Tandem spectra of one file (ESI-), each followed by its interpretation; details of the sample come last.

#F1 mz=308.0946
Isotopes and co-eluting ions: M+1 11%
128.035;1.00 "C5H6NO3-"
-> Tentatively NC(CCC(=O)OC1OC(CO)C(O)C(O)C1O)C(=O)O or a related isomer (C11H19NO9, [M-H]-). This scan alone may not settle the call. Estimated probability 0.50. Observed at 285 s. Collision energy 30.
Chance of each structure for C11H19NO9 [M-H]-: NC(CCC(=O)OC1OC(CO)C(O)C(O)C1O)C(=O)O (30%); other (70%)

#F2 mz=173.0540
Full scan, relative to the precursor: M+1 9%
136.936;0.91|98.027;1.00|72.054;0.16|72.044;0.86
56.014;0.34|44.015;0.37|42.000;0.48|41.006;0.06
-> C6H9N2O4-; most likely C6H10N2O4 as [M-H]-. No structure assigned. Some main peaks are unassigned, so the spectrum may be mixed. Observed at 286 s. Collision energy 30.

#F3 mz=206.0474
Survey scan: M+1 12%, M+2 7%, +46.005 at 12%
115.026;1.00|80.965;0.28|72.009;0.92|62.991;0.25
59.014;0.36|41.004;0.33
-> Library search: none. Candidate ion formulas, none certain: C7H12NO4S- 0.77; C10H8NO4- 0.21. Top candidate: [M-H]- of C7H13NO4S. If C7H12NO4S-: fragment formulas: 80.965 HO3S-, 72.009 C2H2NO2-, 62.991 CH3OS-, 59.014 C2H3O2-, 41.004 C2HO-. Observed at 286 s. Collision energy 30.

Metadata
Acquired on: ABI Sciex 6600 TripleTOF
Run type: pooled QC
Method: HILIC, negative mode
Run details: sample source: holobiont; chromatography: HILIC; ACQUITY UPLC BEH Amide (100 x 2.1mm,1.7um); material: Holobiont
Dataset: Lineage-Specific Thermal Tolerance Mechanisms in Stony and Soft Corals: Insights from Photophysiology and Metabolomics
